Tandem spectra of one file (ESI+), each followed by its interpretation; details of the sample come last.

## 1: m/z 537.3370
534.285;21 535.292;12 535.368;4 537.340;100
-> Ion formula probably C28H50NaO8+. Another ion of the same compound would help confirm this. RT = 7.4 min

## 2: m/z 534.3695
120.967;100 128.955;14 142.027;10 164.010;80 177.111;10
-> Ion formula probably C29H54NNaO4P+. A better scan would help confirm this. Much of the strong signal is not assigned to this ion. RT = 8.2 min

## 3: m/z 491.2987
153.055;1 [C8H9O3+] 169.049;1 [C6H10NaO4+] 198.088;1 241.105;1 257.099;1 379.173;1 [C18H28NaO7+ (loss of C8H16)] 491.299;100 [C26H44NaO7+ (precursor)]
-> C26H44NaO7+; most likely C26H44O7 as [M+Na]+. No structure assigned. RT = 7.2 min

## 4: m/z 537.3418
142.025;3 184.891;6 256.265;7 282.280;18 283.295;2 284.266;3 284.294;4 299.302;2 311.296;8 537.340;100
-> Composition C28H50NaO8+; not identified further. Another ion of the same compound would help confirm this. RT = 9.3 min

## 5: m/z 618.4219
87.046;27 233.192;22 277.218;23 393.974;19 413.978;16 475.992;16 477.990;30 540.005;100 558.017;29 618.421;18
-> Composition C32H60NO10+; not identified further. Much of the strong signal is not assigned to this ion. RT = 7.2 min

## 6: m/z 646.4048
89.061;1 [C4H9O2+] 133.089;2 177.093;1 [C11H13O2+] 177.115;1 213.093;2 [C14H13O2+] 369.355;1 [C27H45+] 643.389;4 643.900;1 644.398;1 646.402;100
-> Ion formula probably C29H60NO14+. The call may need more than this one scan. RT = 8.0 min

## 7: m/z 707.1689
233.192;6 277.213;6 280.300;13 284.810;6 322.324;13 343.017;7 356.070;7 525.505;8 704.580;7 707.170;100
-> Likely siloxane background ion. A better scan would help confirm this. RT = 9.3 min

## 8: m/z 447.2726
154.061;1 165.092;3 [C10H13O2+] 166.095;1 169.047;1 [C6H10NaO4+] 184.074;1 197.079;1 [C8H14NaO4+] 213.073;1 241.106;1 [C10H18NaO5+] 335.149;2 [C16H24NaO6+ (loss of C8H16)] 447.273;100 [C24H40NaO6+ (precursor)]
-> C24H40NaO6+; most likely C24H40O6 as [M+Na]+. No structure assigned. RT = 7.3 min.
Structure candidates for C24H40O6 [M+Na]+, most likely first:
  0.16 CC(=O)OCCOCCOCCOCCOc1ccc(C(C)(C)CC(C)(C)C)cc1 (in silico)
  0.84 other

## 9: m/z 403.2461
139.003;7 157.010;7 185.081;5 [C7H14NaO4+] 341.303;4 403.247;100 [C22H36NaO5+ (precursor)]
-> Ion formula probably C22H36NaO5+. RT = 7.3 min.
Structure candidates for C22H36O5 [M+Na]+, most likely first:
  0.11 Limaprost, CCCCC(C)CC(O)C=CC1C(O)CC(=O)C1CCCCC=CC(=O)O
  0.89 other

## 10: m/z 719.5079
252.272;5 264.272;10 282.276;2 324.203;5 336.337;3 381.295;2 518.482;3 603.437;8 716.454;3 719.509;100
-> Composition C40H72NaO9+; not identified further. Another ion of the same compound would help confirm this. RT = 9.5 min

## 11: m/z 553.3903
262.254;7 263.198;6 [C15H28NaO2+] 312.176;2 313.182;100 [C15H30NaO3S+] 314.185;18 315.180;5 478.501;3 550.630;7 551.636;4 553.390;49 [C30H58NaO5S+ (precursor)]
-> Ion formula probably C30H58NaO5S+. RT = 9.8 min.
Structure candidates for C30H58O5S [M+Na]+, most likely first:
  0.37 Didodecyl 3,3'-sulphinylbispropionate, CCCCCCCCCCCCOC(=O)CC[S+]([O-])CCC(=O)OCCCCCCCCCCCC
  0.63 other

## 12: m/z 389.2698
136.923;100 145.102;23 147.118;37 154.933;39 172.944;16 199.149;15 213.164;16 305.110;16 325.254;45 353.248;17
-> Ion formula probably C24H37O4+. A better scan would help confirm this. RT = 5.7 min

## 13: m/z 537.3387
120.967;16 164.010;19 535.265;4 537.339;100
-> Likely siloxane background ion. A better scan would help confirm this. RT = 8.2 min

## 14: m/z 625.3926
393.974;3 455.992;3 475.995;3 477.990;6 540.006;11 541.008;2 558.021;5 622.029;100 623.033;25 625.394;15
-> Composition C32H58NaO10+; not identified further. Another ion of the same compound would help confirm this. Much of the strong signal is not assigned to this ion. RT = 9.8 min

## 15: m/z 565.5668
281.297;18 [C18H37N2+] 282.281;100 [C18H36NO+] 283.284;23 299.307;21 [C18H39N2O+] 309.327;21 [C20H41N2+] 310.312;98 [C20H40NO+] 311.317;22 327.338;29 [C20H43N2O+] 328.342;8 565.565;9 [C36H73N2O2+ (precursor)]
-> [M+H]+ of C36H72N2O2; probably N-[2-(hexadecanoylamino)ethyl]octadecanamide, CCCCCCCCCCCCCCCCCC(=O)NCCNC(=O)CCCCCCCCCCCCCCC or a near isomer. RT = 9.5 min.
Structure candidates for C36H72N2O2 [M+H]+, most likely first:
  0.73 N-[2-(hexadecanoylamino)ethyl]octadecanamide, CCCCCCCCCCCCCCCCCC(=O)NCCNC(=O)CCCCCCCCCCCCCCC
  0.27 other

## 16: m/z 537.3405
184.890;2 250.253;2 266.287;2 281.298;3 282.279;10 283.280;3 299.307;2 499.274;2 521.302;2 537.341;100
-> Composition C28H50NaO8+; not identified further. Another ion of the same compound would help confirm this. RT = 10.0 min

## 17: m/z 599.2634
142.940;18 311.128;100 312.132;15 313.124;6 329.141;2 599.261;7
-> Ion formula probably C34H37N4O6+. What was isolated is the M+2 isotope of that ion. RT = 5.7 min

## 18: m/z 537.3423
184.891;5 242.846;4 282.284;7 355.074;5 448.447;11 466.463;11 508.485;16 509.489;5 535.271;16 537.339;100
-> Composition C28H50NaO8+; not identified further. Another ion of the same compound would help confirm this. RT = 8.4 min

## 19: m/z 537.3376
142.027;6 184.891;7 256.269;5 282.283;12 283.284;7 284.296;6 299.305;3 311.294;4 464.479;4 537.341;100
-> Ion formula probably C28H50NaO8+. Another ion of the same compound would help confirm this. RT = 9.3 min

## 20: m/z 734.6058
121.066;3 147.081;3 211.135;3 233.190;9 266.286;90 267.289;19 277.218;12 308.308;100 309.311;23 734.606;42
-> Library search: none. Tentative formulas, best first: C41H85NO7P+ (score 0.35, explains 78%). RT = 9.1 min

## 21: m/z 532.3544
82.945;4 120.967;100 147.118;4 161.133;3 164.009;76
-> Ion formula probably C29H52NNaO4P+. RT = 7.9 min

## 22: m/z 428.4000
95.087;3 [C7H11+] 123.118;2 [C9H15+] 133.103;2 135.120;2 161.134;4 [C12H17+] 175.149;2 [C13H19+] 369.352;4 [C27H45+ (loss of CH5N3)] 386.380;46 [C27H48N+ (loss of CH2N2)] 387.380;16 428.401;100 [C28H50N3+ (precursor)]
-> Ion formula probably C28H50N3+. RT = 7.9 min

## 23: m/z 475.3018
128.956;3 251.048;34 [C12H12O4P+] 252.053;3 307.110;31 [C16H20O4P+ (loss of C12H24)] 308.113;5 363.175;24 [C20H28O4P+ (loss of C8H16)] 364.175;7 475.305;100 [C28H44O4P+ (precursor)]
-> C28H44O4P+; most likely C28H43O4P as [M+H]+. No structure assigned. RT = 7.8 min.
Structure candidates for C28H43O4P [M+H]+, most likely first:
  0.30 bis(2,4-ditert-butylphenyl) hydrogen phosphate, CC(C)(C)c1ccc(OP(=O)(O)Oc2ccc(C(C)(C)C)cc2C(C)(C)C)c(C(C)(C)C)c1
  0.07 bis(2,6-ditert-butylphenyl) hydrogen phosphate, CC(C)(C)c1cccc(C(C)(C)C)c1OP(=O)(O)Oc1c(C(C)(C)C)cccc1C(C)(C)C
  0.04 CC(C)(C)CC(C)(C)c1ccc(OP(=O)(O)Oc2ccc(C(C)(C)CC(C)(C)C)cc2)cc1
  0.03 bis(3,5-ditert-butylphenyl) hydrogen phosphate, CC(C)(C)c1cc(OP(=O)(O)Oc2cc(C(C)(C)C)cc(C(C)(C)C)c2)cc(C(C)(C)C)c1
  0.56 other

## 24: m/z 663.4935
175.147;4 284.814;4 334.235;4 [C18H33NNaO3+] 421.271;9 [C21H38N2NaO5+] 422.272;3 576.463;18 577.476;7 601.495;3 [C35H66N2NaO4+ (loss of CH2O3)] 645.477;4 663.494;100 [C36H68N2NaO7+ (precursor)]
-> [M+Na]+ of C36H68N2O7; a weak lead is Topostin D (D640), CCCCCCCCCCCCCC(CC(=O)NCC(=O)NC(CO)C(=O)O)OC(=O)CCCCCCCCCCCC(C)C or something close to it. A better scan would help confirm this. RT = 9.9 min.
Structure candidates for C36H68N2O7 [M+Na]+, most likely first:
  0.28 CC(C)CCCCCCCCCCCC(=O)OC(CCCCCCCCCCC(C)C)CC(=O)NCC(=O)NC(CO)C(=O)O
  0.13 NAGlySer 15:0/16:0, CCCCCCCCCCCCCCC(=O)OC(CCCCCCCC)CCCCCCC(=O)NCC(=O)NC(CO)C(=O)O
  0.10 Topostin D (D640), CCCCCCCCCCCCCC(CC(=O)NCC(=O)NC(CO)C(=O)O)OC(=O)CCCCCCCCCCCC(C)C
  0.49 other

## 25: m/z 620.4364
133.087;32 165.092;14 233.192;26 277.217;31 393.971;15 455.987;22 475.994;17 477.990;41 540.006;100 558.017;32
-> C32H62NO10+; most likely C32H58O10 as [M+NH4]+. No structure assigned. Much of the strong signal is not assigned to this ion. RT = 6.8 min

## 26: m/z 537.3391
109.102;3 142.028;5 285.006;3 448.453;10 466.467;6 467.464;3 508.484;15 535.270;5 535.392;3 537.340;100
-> Ion formula probably C28H50NaO8+. Another ion of the same compound would help confirm this. RT = 8.4 min

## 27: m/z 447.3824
137.096;4 [C9H13O+] 165.092;100 [C10H13O2+] 166.094;16 167.074;7 177.094;5 [C11H13O2+] 184.889;19 219.102;5
-> [M+H]+ of C29H50O3; a weak lead is Cc1c(C)c2c(c(C)c1O)CCC(C)(CCCC(C)CC(O)CC(C)CCCC(C)C)O2 or something close to it. RT = 8.8 min.
Structure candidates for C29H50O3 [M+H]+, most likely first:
  0.30 13-hydroxy-alpha-tocopherol, Cc1c(C)c2c(c(C)c1O)CCC(C)(CCCC(C)CCCC(C)CCCC(C)CO)O2
  0.11 Cc1c(C)c2c(c(C)c1O)CCC(C)(CCCC(C)CC(O)CC(C)CCCC(C)C)O2
  0.06 Cc1c(C)c2c(c(C)c1O)CCC(C)(CCCC(C)CCCC(C)CCCC(C)(C)O)O2
  0.03 Tocopherylquinone, CC1=C(C)C(=O)C(CCC(C)(O)CCCC(C)CCCC(C)CCCC(C)C)=C(C)C1=O
  0.50 other

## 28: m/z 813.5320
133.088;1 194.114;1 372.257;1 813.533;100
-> Ion formula probably C42H78NaO13+. Another ion of the same compound would help confirm this. RT = 7.6 min

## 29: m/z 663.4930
421.267;11 [C21H38N2NaO5+] 422.269;4 429.333;4 435.284;2 [C22H40N2NaO5+] 558.451;2 [C33H61NNaO4+ (loss of C3H7NO3)] 576.458;12 577.470;8 627.432;2 645.478;4 663.493;100 [C36H68N2NaO7+ (precursor)]
-> [M+Na]+ of C36H68N2O7; a weak lead is Topostin D (D640), CCCCCCCCCCCCCC(CC(=O)NCC(=O)NC(CO)C(=O)O)OC(=O)CCCCCCCCCCCC(C)C or something close to it. RT = 9.8 min.
Structure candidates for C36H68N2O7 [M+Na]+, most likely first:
  0.27 CC(C)CCCCCCCCCCCC(=O)OC(CCCCCCCCCCC(C)C)CC(=O)NCC(=O)NC(CO)C(=O)O
  0.06 Topostin D (D640), CCCCCCCCCCCCCC(CC(=O)NCC(=O)NC(CO)C(=O)O)OC(=O)CCCCCCCCCCCC(C)C
  0.06 CC(C)CCCCCCCCCCCC(CC(=O)NCC(=O)NC(CO)C(=O)O)OC(=O)CCCCCCCCCCC(C)C (in silico)
  0.05 CCCCCCCCCCCCCC(=O)OC(CCCCCCCC)CCCCCCCC(=O)NCC(=O)NC(CO)C(=O)O
  0.04 NAGlySer 15:0/16:0, CCCCCCCCCCCCCCC(=O)OC(CCCCCCCC)CCCCCCC(=O)NCC(=O)NC(CO)C(=O)O
  0.52 other

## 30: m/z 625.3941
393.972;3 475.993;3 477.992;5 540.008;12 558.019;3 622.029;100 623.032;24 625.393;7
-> Ion formula probably C34H57O10+. The call may need more than this one scan. Much of the strong signal is not assigned to this ion. RT = 8.7 min

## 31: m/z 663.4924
334.237;2 [C18H33NNaO3+] 421.267;14 [C21H38N2NaO5+] 422.275;3 435.285;1 [C22H40N2NaO5+] 558.458;2 576.463;14 577.465;6 645.478;4 646.485;3 663.493;100 [C36H68N2NaO7+ (precursor)]
-> [M+Na]+ of C36H68N2O7; a weak lead is Topostin D (D640), CCCCCCCCCCCCCC(CC(=O)NCC(=O)NC(CO)C(=O)O)OC(=O)CCCCCCCCCCCC(C)C or something close to it. RT = 9.8 min.
Structure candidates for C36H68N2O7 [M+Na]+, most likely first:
  0.30 CC(C)CCCCCCCCCCCC(=O)OC(CCCCCCCCCCC(C)C)CC(=O)NCC(=O)NC(CO)C(=O)O
  0.11 Topostin D (D640), CCCCCCCCCCCCCC(CC(=O)NCC(=O)NC(CO)C(=O)O)OC(=O)CCCCCCCCCCCC(C)C
  0.04 NAGlySer 15:0/16:0, CCCCCCCCCCCCCCC(=O)OC(CCCCCCCC)CCCCCCC(=O)NCC(=O)NC(CO)C(=O)O
  0.03 CC(C)CCCCCCCCCCCC(CC(=O)NCC(=O)NC(CO)C(=O)O)OC(=O)CCCCCCCCCCC(C)C (in silico)
  0.52 other

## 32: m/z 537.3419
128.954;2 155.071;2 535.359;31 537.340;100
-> Composition C28H50NaO8+; not identified further. Another ion of the same compound would help confirm this. RT = 7.5 min

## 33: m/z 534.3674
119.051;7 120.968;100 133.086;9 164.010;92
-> Ion formula probably C29H54NNaO4P+. A better scan would help confirm this. RT = 8.1 min

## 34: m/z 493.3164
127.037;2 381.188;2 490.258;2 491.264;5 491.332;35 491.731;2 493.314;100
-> Composition C26H46NaO7+; not identified further. Another ion of the same compound would help confirm this. RT = 7.5 min

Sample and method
Sample origin: Homo sapiens
Instrument: maXis
Preparation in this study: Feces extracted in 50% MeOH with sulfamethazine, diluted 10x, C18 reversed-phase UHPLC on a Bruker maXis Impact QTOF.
Material: feces
Method: C18 RP-UHPLC, Bruker maXis Impact
Extract: 50% methanol
Treatment: no buffer
Clinical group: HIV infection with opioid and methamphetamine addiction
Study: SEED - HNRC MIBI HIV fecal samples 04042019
Keywords: CMI, SEED, HIV, fecal, Human
